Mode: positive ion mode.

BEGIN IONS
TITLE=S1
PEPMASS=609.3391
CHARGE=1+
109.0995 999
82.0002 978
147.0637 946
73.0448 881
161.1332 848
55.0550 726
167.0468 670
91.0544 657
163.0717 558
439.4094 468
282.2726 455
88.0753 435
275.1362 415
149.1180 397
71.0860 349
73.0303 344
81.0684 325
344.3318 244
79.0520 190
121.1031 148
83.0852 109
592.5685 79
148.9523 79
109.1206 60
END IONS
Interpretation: Tentative composition C34H50NaO8+. A better scan would help confirm this. Retention 8.7 min.

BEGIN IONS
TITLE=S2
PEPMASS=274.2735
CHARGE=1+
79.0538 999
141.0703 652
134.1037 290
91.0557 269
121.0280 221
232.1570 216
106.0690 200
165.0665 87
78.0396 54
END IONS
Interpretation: Tentative composition C16H36NO2+. Retention 8.7 min.

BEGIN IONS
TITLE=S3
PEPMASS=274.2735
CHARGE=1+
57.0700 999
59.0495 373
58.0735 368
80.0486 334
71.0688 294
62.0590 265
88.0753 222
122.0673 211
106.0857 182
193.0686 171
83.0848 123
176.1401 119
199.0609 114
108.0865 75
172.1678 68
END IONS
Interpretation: The ion is C16H36NO2+. Estimated probability 0.95. Retention 8.7 min.
Peaks:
  57.0700 C4H9+
  59.0495 C3H7O+
  83.0848 C6H11+
  88.0753 C4H10NO+
  106.0857 C4H12NO2+
Possible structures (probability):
  0.30 Palmitic acid, CCCCCCCCCCCCCCCC(=O)O as [M+NH4]+
  0.07 Lauryldiethanolamine, CCCCCCCCCCCCN(CCO)CCO as [M+H]+
  0.63 other

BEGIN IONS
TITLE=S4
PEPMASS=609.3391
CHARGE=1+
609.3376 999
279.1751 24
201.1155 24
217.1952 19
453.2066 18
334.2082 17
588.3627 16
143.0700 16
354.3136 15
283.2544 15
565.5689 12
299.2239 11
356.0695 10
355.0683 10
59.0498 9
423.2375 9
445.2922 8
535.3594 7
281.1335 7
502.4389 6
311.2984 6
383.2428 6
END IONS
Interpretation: Tentative composition C34H50NaO8+. A better scan would help confirm this. Retention 8.6 min.

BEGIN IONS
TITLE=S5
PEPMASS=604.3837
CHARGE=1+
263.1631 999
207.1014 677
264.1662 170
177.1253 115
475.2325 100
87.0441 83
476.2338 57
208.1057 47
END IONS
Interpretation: [M+NH4]+ of C34H50O8, probably Cc1cc(CCC(=O)OCCOCCOCCOC(=O)CCc2cc(C)c(O)c(C(C)(C)C)c2)cc(C(C)(C)C)c1O. Estimated probability 0.73. Retention 8.6 min.
Peaks:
  87.0441 C4H7O2+
  207.1014 C12H15O3+
  263.1631 C16H23O3+
  475.2325 C26H35O8+
Possible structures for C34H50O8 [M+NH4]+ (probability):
  0.73 Cc1cc(CCC(=O)OCCOCCOCCOC(=O)CCc2cc(C)c(O)c(C(C)(C)C)c2)cc(C(C)(C)C)c1O
  0.05 Cc1cc(O)c(C(C)(C)C)cc1CCC(=O)OCCOCCOCCOC(=O)CCc1cc(C(C)(C)C)c(O)cc1C
  0.22 other

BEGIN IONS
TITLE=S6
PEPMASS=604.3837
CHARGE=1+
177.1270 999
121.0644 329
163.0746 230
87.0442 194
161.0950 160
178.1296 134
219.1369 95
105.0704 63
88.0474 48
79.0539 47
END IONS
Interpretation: [M+NH4]+ of C34H50O8, probably Cc1cc(CCC(=O)OCCOCCOCCOC(=O)CCc2cc(C)c(O)c(C(C)(C)C)c2)cc(C(C)(C)C)c1O. Likely class: Benzene and substituted derivatives. Estimated probability 0.71. Retention 8.6 min.
Peaks:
  79.0539 C6H7+
  87.0442 C4H7O2+
  105.0704 C8H9+
  121.0644 C8H9O+
  163.0746 C10H11O2+
  177.1270 C12H17O+
  219.1369 C14H19O2+
Possible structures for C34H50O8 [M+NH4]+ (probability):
  0.71 Cc1cc(CCC(=O)OCCOCCOCCOC(=O)CCc2cc(C)c(O)c(C(C)(C)C)c2)cc(C(C)(C)C)c1O
  0.03 Cc1cc(CCC(=O)OCCOCCOCCOC(=O)CCc2cc(C)c(O)c(C(C)(C)C)c2)cc(CC(C)C)c1O
  0.26 other

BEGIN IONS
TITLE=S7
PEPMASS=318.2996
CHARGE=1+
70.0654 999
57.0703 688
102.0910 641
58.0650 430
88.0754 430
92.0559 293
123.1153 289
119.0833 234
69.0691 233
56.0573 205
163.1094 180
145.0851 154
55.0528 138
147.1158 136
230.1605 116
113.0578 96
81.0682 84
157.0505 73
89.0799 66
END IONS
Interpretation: Likely formula C18H39NO3 ([M+H]+, ion C18H40NO3+). Estimated probability 0.80. Retention 8.5 min.
Peaks:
  57.0703 C4H9+
  58.0650 C3H8N+
  69.0691 C5H9+
  70.0654 C4H8N+
  88.0754 C4H10NO+
  102.0910 C5H12NO+
  145.0851 C7H13O3+
  147.1158 C11H15+

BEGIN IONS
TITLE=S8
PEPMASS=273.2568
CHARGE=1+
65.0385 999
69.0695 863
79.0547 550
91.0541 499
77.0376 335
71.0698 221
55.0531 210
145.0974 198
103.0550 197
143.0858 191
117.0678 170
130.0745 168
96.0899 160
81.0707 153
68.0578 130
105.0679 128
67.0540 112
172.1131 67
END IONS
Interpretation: The ion is C20H33+. A better scan would help confirm this. Estimated probability 0.96. Retention 8.6 min.
Peaks:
  65.0385 C5H5+
  67.0540 C5H7+
  69.0695 C5H9+
  77.0376 C6H5+
  79.0547 C6H7+
  81.0707 C6H9+
  91.0541 C7H7+
  103.0550 C8H7+

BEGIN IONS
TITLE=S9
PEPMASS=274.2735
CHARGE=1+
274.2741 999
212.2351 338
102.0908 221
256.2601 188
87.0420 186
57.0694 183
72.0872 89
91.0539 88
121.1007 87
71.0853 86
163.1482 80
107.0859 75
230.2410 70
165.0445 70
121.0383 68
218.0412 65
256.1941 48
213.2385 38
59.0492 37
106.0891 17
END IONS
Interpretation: Likely formula C16H35NO2 ([M+H]+, ion C16H36NO2+). Retention 8.7 min.

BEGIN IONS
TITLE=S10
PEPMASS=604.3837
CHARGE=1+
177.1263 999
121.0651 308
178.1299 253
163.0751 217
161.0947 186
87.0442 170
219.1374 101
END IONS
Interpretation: [M+NH4]+ of C34H50O8, probably Cc1cc(CCC(=O)OCCOCCOCCOC(=O)CCc2cc(C)c(O)c(C(C)(C)C)c2)cc(C(C)(C)C)c1O. Estimated probability 0.71. Retention 8.6 min.
Peaks:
  87.0442 C4H7O2+
  121.0651 C8H9O+
  163.0751 C10H11O2+
  177.1263 C12H17O+
  219.1374 C14H19O2+
Possible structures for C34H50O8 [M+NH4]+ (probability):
  0.71 Cc1cc(CCC(=O)OCCOCCOCCOC(=O)CCc2cc(C)c(O)c(C(C)(C)C)c2)cc(C(C)(C)C)c1O
  0.03 Cc1cc(CCC(=O)OCCOCCOCCOC(=O)CCc2cc(C)c(O)c(C(C)(C)C)c2)cc(CC(C)C)c1O
  0.26 other

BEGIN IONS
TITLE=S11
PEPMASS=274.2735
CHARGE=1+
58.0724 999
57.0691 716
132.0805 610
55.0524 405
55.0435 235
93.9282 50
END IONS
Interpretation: Tentative composition C16H36NO2+. Some main peaks are unassigned, so the spectrum may be mixed. Retention 8.7 min.

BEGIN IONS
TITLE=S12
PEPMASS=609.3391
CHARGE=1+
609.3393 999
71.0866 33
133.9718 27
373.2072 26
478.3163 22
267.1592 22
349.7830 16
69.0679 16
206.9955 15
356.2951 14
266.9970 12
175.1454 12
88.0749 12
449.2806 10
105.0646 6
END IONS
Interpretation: Tentative composition C34H50NaO8+. A better scan would help confirm this. Retention 8.6 min.

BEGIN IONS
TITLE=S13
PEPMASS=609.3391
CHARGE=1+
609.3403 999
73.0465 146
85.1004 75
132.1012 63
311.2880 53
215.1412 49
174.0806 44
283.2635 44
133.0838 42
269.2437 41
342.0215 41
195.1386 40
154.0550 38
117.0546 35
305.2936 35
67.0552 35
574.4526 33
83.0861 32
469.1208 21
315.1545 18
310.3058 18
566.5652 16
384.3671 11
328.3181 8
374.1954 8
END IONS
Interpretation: Tentative composition C34H50NaO8+. A better scan would help confirm this. Retention 8.6 min.

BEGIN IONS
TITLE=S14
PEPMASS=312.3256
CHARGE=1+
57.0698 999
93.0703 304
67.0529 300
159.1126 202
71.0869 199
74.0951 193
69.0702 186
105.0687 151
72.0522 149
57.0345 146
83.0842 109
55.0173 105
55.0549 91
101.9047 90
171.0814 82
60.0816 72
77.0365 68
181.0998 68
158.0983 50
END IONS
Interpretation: Tentative composition C20H42NO+. Estimated probability 0.71. Retention 8.7 min.
Peaks:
  55.0173 C3H3O+
  55.0549 C4H7+
  57.0698 C4H9+
  60.0816 C3H10N+
  69.0702 C5H9+
  93.0703 C7H9+

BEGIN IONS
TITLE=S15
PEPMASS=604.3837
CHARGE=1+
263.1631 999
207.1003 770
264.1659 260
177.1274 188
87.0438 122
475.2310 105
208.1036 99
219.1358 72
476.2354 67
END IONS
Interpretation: [M+NH4]+ of C34H50O8, probably Cc1cc(CCC(=O)OCCOCCOCCOC(=O)CCc2cc(C)c(O)c(C(C)(C)C)c2)cc(C(C)(C)C)c1O. Estimated probability 0.74. Retention 8.6 min.
Peaks:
  87.0438 C4H7O2+
  177.1274 C12H17O+
  207.1003 C12H15O3+
  263.1631 C16H23O3+
  475.2310 C26H35O8+
Possible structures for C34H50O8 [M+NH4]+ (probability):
  0.74 Cc1cc(CCC(=O)OCCOCCOCCOC(=O)CCc2cc(C)c(O)c(C(C)(C)C)c2)cc(C(C)(C)C)c1O
  0.05 Cc1cc(O)c(C(C)(C)C)cc1CCC(=O)OCCOCCOCCOC(=O)CCc1cc(C(C)(C)C)c(O)cc1C
  0.21 other

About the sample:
Sample origin: Tunicata
MS platform: 6545 Q-TOF LC/MS
Study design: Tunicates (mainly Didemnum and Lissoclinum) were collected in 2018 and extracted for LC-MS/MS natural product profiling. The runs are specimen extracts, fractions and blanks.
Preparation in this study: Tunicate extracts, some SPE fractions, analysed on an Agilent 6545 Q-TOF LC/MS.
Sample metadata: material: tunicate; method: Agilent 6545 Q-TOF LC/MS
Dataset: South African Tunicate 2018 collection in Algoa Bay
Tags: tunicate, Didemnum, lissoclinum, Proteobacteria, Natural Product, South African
